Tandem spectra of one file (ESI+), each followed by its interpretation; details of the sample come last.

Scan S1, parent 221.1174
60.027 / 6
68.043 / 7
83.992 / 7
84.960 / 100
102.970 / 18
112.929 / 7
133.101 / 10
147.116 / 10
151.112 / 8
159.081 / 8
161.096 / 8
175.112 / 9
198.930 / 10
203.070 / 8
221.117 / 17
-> Ion formula probably C13H17O3+. This spectrum alone may not be enough to confirm it. Much of the strong signal is not assigned to this ion. RT 5 s.

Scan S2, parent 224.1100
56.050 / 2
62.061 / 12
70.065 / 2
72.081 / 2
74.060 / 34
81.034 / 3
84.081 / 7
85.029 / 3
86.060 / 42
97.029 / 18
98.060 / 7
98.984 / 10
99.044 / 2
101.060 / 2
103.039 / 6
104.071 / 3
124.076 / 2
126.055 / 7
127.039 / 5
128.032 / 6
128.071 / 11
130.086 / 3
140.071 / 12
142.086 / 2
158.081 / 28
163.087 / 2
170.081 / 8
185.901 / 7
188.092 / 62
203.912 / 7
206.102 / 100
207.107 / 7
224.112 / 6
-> By mass alone: 98.060 C5H8NO+, 86.060 C4H8NO+, 84.081 C5H10N+, 74.060 C3H8NO+, 62.061 C2H8NO+. Formula: undetermined. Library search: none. RT 18 s.

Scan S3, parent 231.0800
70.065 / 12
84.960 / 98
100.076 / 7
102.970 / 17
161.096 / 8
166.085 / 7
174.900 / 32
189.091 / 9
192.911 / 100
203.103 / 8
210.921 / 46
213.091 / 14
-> By mass alone: 100.076 C5H10NO+, 70.065 C4H8N+. Formula: undetermined. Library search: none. RT 33 s.

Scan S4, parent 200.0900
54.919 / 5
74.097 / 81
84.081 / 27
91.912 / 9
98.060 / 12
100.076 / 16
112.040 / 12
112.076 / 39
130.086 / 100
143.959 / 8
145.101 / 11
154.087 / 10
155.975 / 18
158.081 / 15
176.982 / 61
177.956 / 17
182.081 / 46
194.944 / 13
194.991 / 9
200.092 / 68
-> By mass alone: 158.081 C7H12NO3+, 130.086 C6H12NO2+, 112.076 C6H10NO+, 100.076 C5H10NO+, 98.060 C5H8NO+, 84.081 C5H10N+, 74.097 C4H12N+. Formula: undetermined. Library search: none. RT 37 s.

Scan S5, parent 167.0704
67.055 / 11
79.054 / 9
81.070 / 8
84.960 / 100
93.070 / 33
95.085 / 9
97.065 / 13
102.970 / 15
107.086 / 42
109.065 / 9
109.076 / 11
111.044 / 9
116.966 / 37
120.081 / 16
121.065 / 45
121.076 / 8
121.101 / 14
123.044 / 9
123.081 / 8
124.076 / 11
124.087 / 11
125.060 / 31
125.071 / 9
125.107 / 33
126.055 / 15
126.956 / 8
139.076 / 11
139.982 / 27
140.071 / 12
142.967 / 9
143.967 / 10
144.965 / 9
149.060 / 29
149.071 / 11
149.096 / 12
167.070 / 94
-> Precursor loses H2O to 149.060, C2H2O to 125.060, CH2O2 to 121.065, C2H2O3 to 93.070. By mass alone: 139.076 C8H11O2+, 126.055 C6H8NO2+, 125.060 C7H9O2+, 123.081 C8H11O+, 123.044 C7H7O2+, 121.076 C7H9N2+, 121.065 C8H9O+, 109.076 C6H9N2+, 109.065 C7H9O+, 107.086 C8H11+, 97.065 C6H9O+, 95.085 C7H11+, 93.070 C7H9+, 81.070 C6H9+, 79.054 C6H7+, 67.055 C5H7+. Formula: undetermined. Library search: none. RT 39 s.

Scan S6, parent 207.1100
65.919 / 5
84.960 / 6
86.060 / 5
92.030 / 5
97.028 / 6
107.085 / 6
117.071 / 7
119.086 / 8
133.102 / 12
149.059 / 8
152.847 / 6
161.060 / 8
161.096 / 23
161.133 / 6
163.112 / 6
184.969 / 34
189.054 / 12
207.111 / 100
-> Composition C9H16N2NaO2+; not identified further. This ion alone may not settle the call. RT 39 s.

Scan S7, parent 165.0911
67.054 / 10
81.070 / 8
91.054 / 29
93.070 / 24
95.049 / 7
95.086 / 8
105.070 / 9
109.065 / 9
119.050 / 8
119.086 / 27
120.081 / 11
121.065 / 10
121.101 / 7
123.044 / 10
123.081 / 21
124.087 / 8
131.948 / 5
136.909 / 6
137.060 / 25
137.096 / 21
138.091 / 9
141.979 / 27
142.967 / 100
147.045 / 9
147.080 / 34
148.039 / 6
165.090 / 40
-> Precursor loses H2O to 147.080, CO to 137.096, C2H4 to 137.060, CH2O2 to 119.086. By mass alone: 137.096 C9H13O+, 123.081 C8H11O+, 123.044 C7H7O2+, 121.101 C9H13+, 121.065 C8H9O+, 120.081 C8H10N+, 119.086 C9H11+, 109.065 C7H9O+, 105.070 C8H9+, 95.086 C7H11+, 95.049 C6H7O+, 93.070 C7H9+, 91.054 C7H7+, 81.070 C6H9+, 67.054 C5H7+. Formula: undetermined. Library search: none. RT 43 s.

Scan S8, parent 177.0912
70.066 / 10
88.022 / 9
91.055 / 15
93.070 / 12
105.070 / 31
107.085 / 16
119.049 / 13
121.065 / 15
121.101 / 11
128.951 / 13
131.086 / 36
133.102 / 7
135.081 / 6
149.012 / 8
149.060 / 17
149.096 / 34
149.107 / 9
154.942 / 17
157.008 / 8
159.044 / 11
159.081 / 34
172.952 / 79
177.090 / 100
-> Precursor loses H2O to 159.081, CO to 149.096, C2H4 to 149.060, CH2O2 to 131.086. By mass alone: 149.096 C10H13O+, 135.081 C9H11O+, 133.102 C10H13+, 131.086 C10H11+, 121.101 C9H13+, 121.065 C8H9O+, 107.085 C8H11+, 105.070 C8H9+, 93.070 C7H9+, 91.055 C7H7+, 70.066 C4H8N+. Formula: undetermined. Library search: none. RT 43 s.

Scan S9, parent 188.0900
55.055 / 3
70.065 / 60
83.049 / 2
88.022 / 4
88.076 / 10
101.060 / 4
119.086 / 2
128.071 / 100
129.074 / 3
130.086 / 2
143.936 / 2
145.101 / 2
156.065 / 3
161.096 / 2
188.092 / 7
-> Ion C8H14NO4+, likely [M+H]+ of C8H13NO4; structure open. RT 45 s.
Peaks: 70.065 C4H8N+ (C4H6O4 lost) | 88.076 C4H10NO+ (C4H4O3 lost) | 128.071 C6H10NO2+ (C2H4O2 lost) | 188.092 C8H14NO4+ (precursor)

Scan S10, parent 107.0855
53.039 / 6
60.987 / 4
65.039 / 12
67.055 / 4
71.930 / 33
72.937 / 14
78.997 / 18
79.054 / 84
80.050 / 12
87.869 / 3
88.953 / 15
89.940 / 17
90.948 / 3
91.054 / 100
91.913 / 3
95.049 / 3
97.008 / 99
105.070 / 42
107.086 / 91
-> Composition C8H11+; not identified further. A better scan would help confirm this. RT 51 s.

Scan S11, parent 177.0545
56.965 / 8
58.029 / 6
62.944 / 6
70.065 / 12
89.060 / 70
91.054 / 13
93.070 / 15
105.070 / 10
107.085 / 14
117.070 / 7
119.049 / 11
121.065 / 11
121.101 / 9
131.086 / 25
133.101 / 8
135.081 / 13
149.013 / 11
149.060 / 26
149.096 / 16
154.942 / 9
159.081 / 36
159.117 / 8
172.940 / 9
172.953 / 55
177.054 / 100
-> Precursor loses CO to 149.060, C3H2O3 to 91.054. By mass alone: 121.065 C8H9O+, 117.070 C9H9+, 105.070 C8H9+, 91.054 C7H7+, 70.065 C4H8N+, 58.029 C2H4NO+. Formula: undetermined. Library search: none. RT 54 s.

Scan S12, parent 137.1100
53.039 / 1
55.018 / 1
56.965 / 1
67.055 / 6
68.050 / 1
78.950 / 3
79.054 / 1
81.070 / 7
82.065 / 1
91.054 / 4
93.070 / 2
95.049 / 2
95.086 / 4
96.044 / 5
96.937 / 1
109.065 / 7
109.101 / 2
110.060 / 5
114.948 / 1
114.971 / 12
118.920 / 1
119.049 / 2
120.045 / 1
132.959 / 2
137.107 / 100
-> Formula: undetermined. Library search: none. RT 79 s.

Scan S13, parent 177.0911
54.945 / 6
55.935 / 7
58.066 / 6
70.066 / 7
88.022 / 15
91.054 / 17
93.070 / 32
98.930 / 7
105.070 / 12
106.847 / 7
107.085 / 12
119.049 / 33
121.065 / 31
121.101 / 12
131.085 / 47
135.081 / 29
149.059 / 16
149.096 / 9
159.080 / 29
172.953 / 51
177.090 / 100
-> Precursor loses H2O to 159.080, C2H4 to 149.059, C2H2O to 135.081, CH2O2 to 131.085. By mass alone: 149.096 C10H13O+, 135.081 C9H11O+, 131.085 C10H11+, 121.101 C9H13+, 121.065 C8H9O+, 107.085 C8H11+, 105.070 C8H9+, 93.070 C7H9+, 91.054 C7H7+, 70.066 C4H8N+, 58.066 C3H8N+. Formula: undetermined. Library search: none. RT 86 s.

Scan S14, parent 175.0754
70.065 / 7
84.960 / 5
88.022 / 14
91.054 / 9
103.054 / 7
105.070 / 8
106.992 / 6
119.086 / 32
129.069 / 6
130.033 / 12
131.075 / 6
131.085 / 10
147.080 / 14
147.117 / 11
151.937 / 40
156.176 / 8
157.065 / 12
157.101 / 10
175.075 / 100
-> Precursor loses H2O to 157.065, CO to 147.080, CO2 to 131.085, CH2O2 to 129.069. By mass alone: 131.085 C10H11+, 119.086 C9H11+, 105.070 C8H9+, 103.054 C8H7+, 91.054 C7H7+, 70.065 C4H8N+. Formula: undetermined. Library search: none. RT 87 s.

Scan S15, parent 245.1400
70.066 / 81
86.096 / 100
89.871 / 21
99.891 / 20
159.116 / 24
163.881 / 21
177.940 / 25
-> Candidate ion formulas, none certain: C13H17N4O+ 0.63. If right, neutral C13H16N4O, [M+H]+. Under C13H17N4O+: fragment formulas: 86.096 C5H12N+, 70.066 C4H8N+. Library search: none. RT 120 s.

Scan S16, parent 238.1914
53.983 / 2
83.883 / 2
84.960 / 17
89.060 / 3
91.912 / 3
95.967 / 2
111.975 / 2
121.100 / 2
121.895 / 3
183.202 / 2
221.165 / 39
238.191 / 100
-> Ion formula probably C13H24N3O+. RT 139 s.
Peaks: 121.100 C9H13+ (C4H11N3O lost) | 221.165 C13H21N2O+ (NH3 lost) | 238.191 C13H24N3O+ (precursor)

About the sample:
MS platform: Q Exactive
Run type: blank
Title: SEED - Saliva Dataset
Accession: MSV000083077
